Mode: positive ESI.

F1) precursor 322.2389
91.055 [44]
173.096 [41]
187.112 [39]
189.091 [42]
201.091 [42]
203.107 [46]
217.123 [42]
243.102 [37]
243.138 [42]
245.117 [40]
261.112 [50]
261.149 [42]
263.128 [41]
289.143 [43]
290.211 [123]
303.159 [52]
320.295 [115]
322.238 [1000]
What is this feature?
Ion formula probably C19H32NO3+. Retention time: 7.7 min.

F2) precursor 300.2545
100.113 [1000] (C6H14N+)
101.116 [52]
171.117 [33]
183.117 [27]
189.127 [36]
199.112 [30]
207.138 [89]
213.127 [34]
217.122 [42]
225.127 [30]
227.107 [33]
235.133 [73]
239.107 [35]
241.122 [50]
253.144 [141]
255.138 [28]
285.170 [29]
300.253 [60] (C17H34NO3+ (precursor))
What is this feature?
Likely formula C17H33NO3 ([M+H]+, ion C17H34NO3+). Confidence 0.78. Retention time: 7.6 min.

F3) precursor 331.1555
203.107 [319] (C13H15O2+)
211.112 [190] (C15H15O+)
215.107 [178] (C14H15O2+)
225.128 [213] (C16H17O+)
227.107 [170] (C15H15O2+)
229.123 [185] (C15H17O2+)
233.118 [326] (C14H17O3+ loss of C5H6O2)
243.138 [174] (C16H19O2+ loss of C3H4O3)
255.138 [197] (C17H19O2+ loss of C2H4O3)
265.144 [365] (C15H21O4+ loss of C4H2O)
269.153 [172] (C18H21O2+ loss of CH2O3)
271.133 [326] (C17H19O3+ loss of C2H4O2)
285.149 [194] (C18H21O3+ loss of CH2O2)
299.128 [169] (C18H19O4+ loss of CH4O)
313.145 [190] (C19H21O4+ loss of H2O)
329.138 [240]
329.174 [393]
331.153 [1000] (C19H23O5+ (precursor))
Which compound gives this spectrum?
Likely formula C19H22O5 ([M+H]+, ion C19H23O5+). Confidence 0.83. Retention time: 7.9 min.
Ranked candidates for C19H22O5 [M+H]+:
CC(C)C1OC(=O)C=C2C1=CC1OC(=O)C3(C)C4OC4CC2(C)C13 (in silico): 6%
Podolide, CC(C)C1OC(=O)C=C2C3(C)CC=CC4(C)C(=O)OC(C43)C3OC213: 5%
COC(=O)C1C2C(=CC=CC2(C)C(=O)O)C2CCC3CC21CC3=O: 4%
none of these: 85%

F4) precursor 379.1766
215.107 [228] (C14H15O2+)
227.107 [256] (C15H15O2+)
241.122 [259] (C16H17O2+)
259.133 [233] (C16H19O3+)
269.117 [211] (C17H17O3+)
283.133 [212] (C18H19O3+ loss of C2H8O4)
285.148 [232] (C18H21O3+ loss of C2H6O4)
301.143 [342] (C18H21O4+ loss of C2H6O3)
317.173 [206]
319.152 [301]
329.138 [214] (C19H21O5+ loss of CH6O2)
345.170 [276]
347.148 [268] (C19H23O6+ loss of CH4O)
361.164 [371] (C20H25O6+ loss of H2O)
363.180 [271]
377.157 [414]
377.194 [310]
379.174 [1000] (C20H27O7+ (precursor))
Identity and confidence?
Likely formula C20H26O7 ([M+H]+, ion C20H27O7+). Confidence 0.96. Retention time: 7.9 min.

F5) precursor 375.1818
81.071 [112] (C6H9+)
95.086 [125] (C7H11+)
119.086 [120] (C9H11+)
211.112 [136] (C15H15O+)
227.106 [128] (C15H15O2+)
229.122 [114] (C15H17O2+)
241.122 [130] (C16H17O2+)
255.138 [182] (C17H19O2+)
257.117 [134] (C16H17O3+)
269.154 [171] (C18H21O2+)
283.132 [128] (C18H19O3+ loss of C3H8O3)
297.150 [149] (C19H21O3+ loss of C2H6O3)
299.163 [113] (C19H23O3+ loss of C2H4O3)
315.158 [202] (C19H23O4+ loss of C2H4O2)
343.154 [174] (C20H23O5+ loss of CH4O)
357.171 [156] (C21H25O5+ loss of H2O)
359.186 [112]
375.180 [1000] (C21H27O6+ (precursor))
Which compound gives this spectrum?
Likely formula C21H26O6 ([M+H]+, ion C21H27O6+). Confidence 0.87. Retention time: 7.9 min.

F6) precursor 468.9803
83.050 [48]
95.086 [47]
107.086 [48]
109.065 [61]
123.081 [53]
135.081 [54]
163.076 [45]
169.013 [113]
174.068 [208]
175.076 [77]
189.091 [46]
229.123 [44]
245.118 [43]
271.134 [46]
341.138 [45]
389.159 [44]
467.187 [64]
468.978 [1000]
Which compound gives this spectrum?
Fragments with one fitting formula: 123.081 C8H11O+, 109.065 C7H9O+, 107.086 C8H11+, 95.086 C7H11+, 83.050 C5H7O+. Retention time: 7.9 min.

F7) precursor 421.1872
123.081 [127] (C8H11O+)
157.101 [114] (C12H13+)
165.091 [122] (C10H13O2+)
199.112 [134] (C14H15O+)
229.123 [138] (C15H17O2+)
241.122 [133] (C16H17O2+)
253.122 [121] (C17H17O2+)
269.117 [129] (C17H17O3+)
283.133 [167] (C18H19O3+)
343.154 [174] (C20H23O5+ loss of C2H6O3)
361.164 [149] (C20H25O6+ loss of C2H4O2)
371.149 [122] (C21H23O6+ loss of CH6O2)
387.179 [117]
389.157 [138]
403.175 [143] (C22H27O7+ loss of H2O)
419.168 [326]
419.205 [254]
421.184 [1000] (C22H29O8+ (precursor))
Annotation?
Ion formula probably C22H29O8+. Confidence 0.81. Retention time: 7.9 min.

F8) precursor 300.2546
95.050 [61] (C6H7O+)
109.102 [57] (C8H13+)
114.128 [444] (C7H16N+)
154.123 [254] (C9H16NO+)
186.149 [1000] (C10H20NO2+)
187.153 [101]
189.127 [49]
199.112 [45]
207.138 [70]
213.128 [53]
217.122 [62]
235.133 [116]
239.106 [61]
241.086 [46]
241.122 [78]
253.144 [204]
255.138 [48]
300.253 [120] (C17H34NO3+ (precursor))
Which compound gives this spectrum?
Ion formula probably C17H34NO3+. This scan alone may not settle the call. Confidence 0.84. Retention time: 7.7 min.

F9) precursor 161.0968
79.055 [22] (C6H7+ loss of C5H6O)
91.055 [88] (C7H7+ loss of C4H6O)
93.070 [29] (C7H9+ loss of C4H4O)
105.034 [36] (C7H5O+ loss of C4H8)
105.070 [176] (C8H9+ loss of C3H4O)
107.086 [27] (C8H11+ loss of C3H2O)
117.070 [81] (C9H9+ loss of C2H4O)
119.086 [165] (C9H11+ loss of C2H2O)
128.062 [21]
131.086 [99] (C10H11+ loss of CH2O)
133.065 [70] (C9H9O+ loss of C2H4)
133.101 [199] (C10H13+ loss of CO)
134.105 [20]
135.080 [24] (C9H11O+ loss of C2H2)
143.086 [96] (C11H11+ loss of H2O)
159.081 [171]
159.117 [260]
161.096 [1000] (C11H13O+ (precursor))
Identity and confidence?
Ion formula C11H13O+; adduct and structure open. Confidence 1.00. Retention time: 8.0 min.

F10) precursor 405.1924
95.086 [164] (C7H11+)
107.086 [158] (C8H11+)
119.086 [166] (C9H11+)
137.046 [498]
173.096 [160] (C12H13O+)
229.122 [158] (C15H17O2+)
267.138 [163] (C18H19O2+)
285.148 [178] (C18H21O3+)
327.160 [193] (C20H23O4+ loss of C2H6O3)
329.139 [173] (C19H21O5+ loss of C3H8O2)
332.186 [186]
345.169 [176] (C20H25O5+ loss of C2H4O2)
373.164 [191] (C21H25O6+ loss of CH4O)
374.196 [207]
387.179 [178] (C22H27O6+ loss of H2O)
403.173 [266]
403.211 [306]
405.189 [1000] (C22H29O7+ (precursor))
What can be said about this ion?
Ion formula C22H29O7+; adduct and structure open. Confidence 0.96. Retention time: 8.0 min.

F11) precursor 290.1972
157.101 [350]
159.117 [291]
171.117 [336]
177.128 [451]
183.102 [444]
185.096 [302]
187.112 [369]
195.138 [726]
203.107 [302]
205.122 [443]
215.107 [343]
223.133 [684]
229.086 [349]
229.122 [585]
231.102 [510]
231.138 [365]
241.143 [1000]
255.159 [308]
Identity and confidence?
Likely formula C14H24O5 ([M+NH4]+, ion C14H28NO5+). Retention time: 7.8 min.

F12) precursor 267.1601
97.065 [250] (C6H9O+)
123.081 [155] (C8H11O+)
139.075 [171] (C8H11O2+)
149.060 [244] (C9H9O2+)
189.127 [198] (C13H17O+ loss of C2H6O3)
191.107 [161] (C12H15O2+ loss of C3H8O2)
193.123 [262] (C12H17O2+ loss of C3H6O2)
205.122 [284] (C13H17O2+ loss of C2H6O2)
206.126 [184]
207.102 [209] (C12H15O3+ loss of C3H8O)
207.138 [803] (C13H19O2+ loss of C2H4O2)
217.123 [328] (C14H17O2+ loss of CH6O2)
233.117 [412] (C14H17O3+ loss of CH6O)
234.121 [335]
235.133 [821] (C14H19O3+ loss of CH4O)
249.148 [169] (C15H21O3+ loss of H2O)
265.143 [182]
267.159 [1000] (C15H23O4+ (precursor))
Annotation?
Likely formula C15H22O4 ([M+H]+, ion C15H23O4+). Confidence 0.89. Retention time: 7.9 min.

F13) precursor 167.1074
79.055 [47] (C6H7+ loss of C4H8O2)
81.071 [57] (C6H9+ loss of C4H6O2)
84.960 [309]
93.070 [74] (C7H9+ loss of C3H6O2)
95.086 [44] (C7H11+ loss of C3H4O2)
105.070 [52] (C8H9+ loss of C2H6O2)
107.050 [66] (C7H7O+ loss of C3H8O)
107.086 [135] (C8H11+ loss of C2H4O2)
109.065 [83] (C7H9O+ loss of C3H6O)
121.101 [136]
123.081 [63] (C8H11O+ loss of C2H4O)
125.060 [59] (C7H9O2+ loss of C3H6)
142.967 [47]
149.096 [71] (C10H13O+ loss of H2O)
165.070 [128]
165.091 [156]
165.128 [120]
167.107 [1000] (C10H15O2+ (precursor))
What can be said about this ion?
Likely formula C10H14O2 ([M+H]+, ion C10H15O2+). Confidence 1.00. Retention time: 8.0 min.
Ranked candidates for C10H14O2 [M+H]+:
Camphorquinone, CC12CCC(C(=O)C1=O)C2(C)C: 16%
Perillic acid, C=C(C)C1CC=C(C(=O)O)CC1: 11%
Nepetalactone, CC1=COC(=O)C2C(C)CCC12: 4%
Menthofurolactone, CC1CCC2=C(C1)OC(=O)C2C: 4%
C=C(C)C1CC(=O)C2(C)OC2C1: 4%
none of these: 61%

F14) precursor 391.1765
199.112 [140] (C14H15O+)
227.107 [154] (C15H15O2+)
241.123 [165] (C16H17O2+)
253.123 [161] (C17H17O2+)
257.117 [161] (C16H17O3+)
271.133 [181] (C17H19O3+)
285.112 [140] (C17H17O4+)
285.149 [177] (C18H21O3+)
299.128 [170] (C18H19O4+ loss of C3H8O3)
313.144 [212] (C19H21O4+ loss of C2H6O3)
329.174 [148] (C20H25O4+ loss of CH2O3)
331.153 [188]
359.148 [183] (C20H23O6+ loss of CH4O)
373.163 [228] (C21H25O6+ loss of H2O)
375.180 [153]
389.158 [160]
389.193 [175]
391.174 [1000] (C21H27O7+ (precursor))
Which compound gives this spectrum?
[M+H]+ of C21H26O7; a weak lead is Salvinorin B, COC(=O)C1CC(O)C(=O)C2C1(C)CCC1C(=O)OC(c3ccoc3)CC12C or something close to it. Confidence 0.52. Retention time: 7.7 min.
Ranked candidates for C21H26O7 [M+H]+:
Salvinorin B, COC(=O)C1CC(O)C(=O)C2C1(C)CCC1C(=O)OC(c3ccoc3)CC12C: 35%
COC1=CC(O)C2CC3OC(=O)CC4C(C)=C(OC)C(=O)C(C2(C)C1=O)C34C: 6%
none of these: 59%

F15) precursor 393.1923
107.086 [173] (C8H11+)
121.102 [172]
130.087 [271]
241.122 [158] (C16H17O2+)
255.138 [157] (C17H19O2+)
257.117 [177] (C16H17O3+)
259.133 [165] (C16H19O3+)
297.149 [196] (C19H21O3+ loss of C2H8O4)
301.144 [171] (C18H21O4+ loss of C3H8O3)
315.159 [211] (C19H23O4+ loss of C2H6O3)
317.138 [163] (C18H21O5+ loss of C3H8O2)
333.169 [207] (C19H25O5+ loss of C2H4O2)
343.154 [206] (C20H23O5+ loss of CH6O2)
345.169 [190] (C20H25O5+ loss of CH4O2)
361.164 [226] (C20H25O6+ loss of CH4O)
375.180 [291] (C21H27O6+ loss of H2O)
391.175 [186]
393.189 [1000] (C21H29O7+ (precursor))
What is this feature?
Likely formula C21H28O7 ([M+H]+, ion C21H29O7+). Confidence 0.85. Retention time: 8.0 min.

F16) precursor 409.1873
109.065 [262] (C7H9O+)
119.086 [284] (C9H11+)
151.075 [262] (C9H11O2+)
199.112 [302] (C14H15O+)
201.091 [306] (C13H13O2+)
217.122 [292] (C14H17O2+)
255.138 [286] (C17H19O2+)
271.134 [268] (C17H19O3+)
273.112 [262] (C16H17O4+)
299.128 [272] (C18H19O4+)
315.159 [311] (C19H23O4+ loss of C2H6O4)
331.154 [424] (C19H23O5+ loss of C2H6O3)
359.148 [377] (C20H23O6+ loss of CH6O2)
375.179 [296]
391.172 [320]
393.191 [295]
407.168 [262]
409.184 [1000] (C21H29O8+ (precursor))
Identity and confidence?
Ion formula probably C21H29O8+. Confidence 0.81. Retention time: 7.9 min.

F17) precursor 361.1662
123.081 [175] (C8H11O+)
176.128 [566]
215.107 [168] (C14H15O2+)
239.143 [169] (C17H19O+)
241.122 [216] (C16H17O2+)
255.138 [198] (C17H19O2+)
269.118 [176] (C17H17O3+ loss of C3H8O3)
273.148 [182] (C17H21O3+ loss of C3H4O3)
283.133 [204] (C18H19O3+ loss of C2H6O3)
285.149 [186] (C18H21O3+ loss of C2H4O3)
299.164 [208] (C19H23O3+ loss of CH2O3)
301.143 [315] (C18H21O4+ loss of C2H4O2)
315.159 [209] (C19H23O4+ loss of CH2O2)
329.138 [239] (C19H21O5+ loss of CH4O)
343.154 [191] (C20H23O5+ loss of H2O)
345.170 [180]
359.184 [203]
361.164 [1000] (C20H25O6+ (precursor))
Identity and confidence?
Likely formula C20H24O6 ([M+H]+, ion C20H25O6+). Confidence 0.84. Retention time: 7.9 min.

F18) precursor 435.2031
109.065 [173] (C7H9O+)
119.086 [131] (C9H11+)
123.081 [142] (C8H11O+)
135.081 [134] (C9H11O+)
161.096 [120] (C11H13O+)
241.122 [140] (C16H17O2+)
255.138 [129] (C17H19O2+)
267.138 [150] (C18H19O2+)
283.133 [134] (C18H19O3+)
341.174 [166] (C21H25O4+ loss of C2H6O4)
357.169 [194] (C21H25O5+ loss of C2H6O3)
401.196 [123]
403.175 [131] (C22H27O7+ loss of CH4O)
417.191 [173] (C23H29O7+ loss of H2O)
419.207 [129]
433.184 [325]
433.221 [160]
435.200 [1000] (C23H31O8+ (precursor))
Annotation?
Likely formula C23H30O8 ([M+H]+, ion C23H31O8+). Confidence 0.83. Retention time: 7.9 min.

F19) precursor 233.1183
119.086 [189] (C9H11+)
137.096 [182] (C9H13O+ loss of C5H4O2)
145.101 [126] (C11H13+ loss of C3H4O3)
159.117 [109] (C12H15+ loss of C2H2O3)
165.091 [97] (C10H13O2+ loss of C4H4O)
173.096 [186] (C12H13O+ loss of C2H4O2)
173.133 [93]
183.102 [100] (C10H15O3+ loss of C4H2)
187.112 [167] (C13H15O+ loss of CH2O2)
189.091 [119] (C12H13O2+ loss of C2H4O)
197.117 [1000]
198.121 [135]
205.122 [164] (C13H17O2+ loss of CO)
215.107 [133] (C14H15O2+ loss of H2O)
215.128 [84]
231.102 [95]
231.138 [175]
233.117 [949] (C14H17O3+ (precursor))
Annotation?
Ion formula C14H17O3+; adduct and structure open. Confidence 1.00. Retention time: 7.7 min.

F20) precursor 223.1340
93.070 [106] (C7H9+)
107.086 [133] (C8H11+)
119.086 [114] (C9H11+)
121.101 [133]
135.081 [136] (C9H11O+ loss of C4H8O2)
145.101 [111] (C11H13+ loss of C2H6O3)
147.117 [125] (C11H15+ loss of C2H4O3)
149.023 [1000]
149.096 [137] (C10H13O+ loss of C3H6O2)
161.096 [123] (C11H13O+ loss of C2H6O2)
163.075 [150] (C10H11O2+ loss of C3H8O)
163.112 [280] (C11H15O+ loss of C2H4O2)
165.091 [134] (C10H13O2+ loss of C3H6O)
179.107 [192] (C11H15O2+ loss of C2H4O)
181.122 [232] (C11H17O2+ loss of C2H2O)
191.107 [221] (C12H15O2+ loss of CH4O)
221.117 [188]
223.133 [651] (C13H19O3+ (precursor))
Which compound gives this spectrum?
Ion formula C13H19O3+; adduct and structure open. Confidence 1.00. Retention time: 7.9 min.

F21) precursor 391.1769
211.112 [165] (C15H15O+)
227.107 [152] (C15H15O2+)
253.121 [155]
267.138 [150] (C18H19O2+)
271.133 [189] (C17H19O3+)
285.148 [184] (C18H21O3+)
299.164 [198] (C19H23O3+ loss of C2H4O4)
313.144 [219] (C19H21O4+ loss of C2H6O3)
315.158 [153]
327.159 [206] (C20H23O4+ loss of CH2O2 + H2O)
329.175 [147] (C20H25O4+ loss of CH2O3)
331.153 [213] (C19H23O5+ loss of C2H4O2)
359.149 [226] (C20H23O6+ loss of CH4O)
373.164 [211] (C21H25O6+ loss of H2O)
375.180 [184]
389.157 [175]
389.194 [227]
391.173 [1000] (C21H27O7+ (precursor))
Annotation?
Likely formula C21H26O7 ([M+H]+, ion C21H27O7+). Confidence 1.00. Retention time: 7.9 min.
Ranked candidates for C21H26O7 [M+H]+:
Salvinorin B, COC(=O)C1CC(O)C(=O)C2C1(C)CCC1C(=O)OC(c3ccoc3)CC12C: 39%
COC1C(=O)C=C(C)C2CC3OC(=O)CC4C(C)C(=O)C5(O)OCC34C5C21C: 8%
none of these: 53%

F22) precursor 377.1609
229.123 [193] (C15H17O2+)
239.106 [172] (C16H15O2+)
241.122 [174] (C16H17O2+)
257.117 [245] (C16H17O3+)
271.133 [179] (C17H19O3+)
285.148 [167] (C18H21O3+ loss of C2H4O4)
299.128 [214] (C18H19O4+ loss of C2H6O3)
299.164 [170] (C19H23O3+ loss of CH2O4)
301.143 [198] (C18H21O4+ loss of C2H4O3)
315.158 [176] (C19H23O4+ loss of CH2O3)
317.137 [215] (C18H21O5+ loss of C2H4O2)
343.153 [177]
345.133 [194] (C19H21O6+ loss of CH4O)
359.148 [194] (C20H23O6+ loss of H2O)
359.185 [222]
361.165 [191]
375.178 [335]
377.158 [1000] (C20H25O7+ (precursor))
Best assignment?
Likely formula C20H24O7 ([M+H]+, ion C20H25O7+). Confidence 0.84. Retention time: 7.7 min.

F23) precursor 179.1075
91.055 [132] (C7H7+ loss of C4H8O2)
93.070 [82] (C7H9+ loss of C4H6O2)
105.070 [123] (C8H9+ loss of C3H6O2)
107.086 [93] (C8H11+ loss of C3H4O2)
117.070 [64] (C9H9+ loss of C2H6O2)
119.086 [192] (C9H11+ loss of C2H4O2)
121.101 [79]
133.101 [582] (C10H13+ loss of CH2O2)
135.081 [76] (C9H11O+ loss of C2H4O)
135.117 [107] (C10H15+ loss of CO2)
137.096 [64] (C9H13O+ loss of C2H2O)
143.086 [118] (C11H11+ loss of 2 H2O)
151.112 [219] (C10H15O+ loss of CO)
161.096 [600] (C11H13O+ loss of H2O)
163.112 [80]
177.091 [104]
177.128 [1000]
179.107 [900] (C11H15O2+ (precursor))
Annotation?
Likely formula C11H14O2 ([M+H]+, ion C11H15O2+). Confidence 0.77. Retention time: 7.9 min.

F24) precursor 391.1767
225.128 [140] (C16H17O+)
227.106 [129] (C15H15O2+)
243.138 [132] (C16H19O2+)
253.122 [144] (C17H17O2+)
269.154 [149] (C18H21O2+)
271.133 [143] (C17H19O3+)
285.148 [131] (C18H21O3+)
297.148 [134] (C19H21O3+ loss of C2H6O4)
299.128 [165] (C18H19O4+ loss of C3H8O3)
313.144 [181] (C19H21O4+ loss of C2H6O3)
315.159 [159] (C19H23O4+ loss of C2H4O3)
329.174 [167] (C20H25O4+ loss of CH2O3)
331.153 [213]
359.149 [239] (C20H23O6+ loss of CH4O)
373.164 [191] (C21H25O6+ loss of H2O)
373.201 [137]
389.196 [241]
391.174 [1000] (C21H27O7+ (precursor))
Best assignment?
Likely formula C21H26O7 ([M+H]+, ion C21H27O7+). Confidence 0.85. Retention time: 8.0 min.
Ranked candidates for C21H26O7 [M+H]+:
Salvinorin B, COC(=O)C1CC(O)C(=O)C2C1(C)CCC1C(=O)OC(c3ccoc3)CC12C: 39%
C=C1CC23CC1(O)CCC2C12C=COC(O1)C(C)(C(=O)OC)C2C3C(=O)OC: 7%
none of these: 54%

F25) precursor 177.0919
91.055 [97] (C7H7+ loss of C4H6O2)
105.070 [130] (C8H9+ loss of C3H4O2)
107.086 [113] (C8H11+ loss of C3H2O2)
117.070 [111] (C9H9+ loss of C2H4O2)
119.086 [254] (C9H11+ loss of C2H2O2)
131.086 [251] (C10H11+ loss of CH2O2)
133.101 [192] (C10H13+ loss of CO2)
135.081 [118] (C9H11O+ loss of C2H2O)
147.080 [101] (C10H11O+ loss of CH2O)
149.023 [177]
149.096 [213] (C10H13O+ loss of CO)
151.112 [195]
159.081 [149] (C11H11O+ loss of H2O)
159.117 [213]
175.076 [260]
175.112 [387]
175.148 [117]
177.091 [1000] (C11H13O2+ (precursor))
Best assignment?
Ion formula C11H13O2+; adduct and structure open. Confidence 0.99. Retention time: 7.7 min.

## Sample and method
Listed for the study as a whole: Synechococcus, environmental samples
Acquired on: Q Exactive HF-X
Preparation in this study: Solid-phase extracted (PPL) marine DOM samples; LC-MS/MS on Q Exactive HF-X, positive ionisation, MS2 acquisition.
Method: positive mode, MS2, Q Exactive HF-X
Project: DOM Interlab-LCMS 2021 - lab 18
